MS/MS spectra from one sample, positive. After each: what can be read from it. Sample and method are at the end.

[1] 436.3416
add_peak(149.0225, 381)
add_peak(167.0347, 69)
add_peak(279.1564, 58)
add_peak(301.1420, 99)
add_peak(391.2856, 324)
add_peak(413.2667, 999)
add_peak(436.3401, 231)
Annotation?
The ion is C26H46NO4+. A better scan would help confirm this. Much of the strong signal is not assigned to this ion. Eluted at 508 s.

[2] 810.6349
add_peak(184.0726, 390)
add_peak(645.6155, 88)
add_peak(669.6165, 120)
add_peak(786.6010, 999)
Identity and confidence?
Best ion formula, uncertain: C47H89NO7P+. Eluted at 514 s.

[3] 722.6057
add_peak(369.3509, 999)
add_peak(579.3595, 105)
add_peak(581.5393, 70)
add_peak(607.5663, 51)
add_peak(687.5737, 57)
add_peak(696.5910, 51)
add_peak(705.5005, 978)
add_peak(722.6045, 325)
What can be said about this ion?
Likely the lipid CE 20:4;O2 (C47H76O4, [M+NH4]+). Eluted at 532 s.

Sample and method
Species: Mus musculus
Preparation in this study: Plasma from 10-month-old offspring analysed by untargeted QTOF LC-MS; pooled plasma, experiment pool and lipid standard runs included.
Material: plasma
Time: 10 months
Treatment: maternal control diet plus BPA
Dataset: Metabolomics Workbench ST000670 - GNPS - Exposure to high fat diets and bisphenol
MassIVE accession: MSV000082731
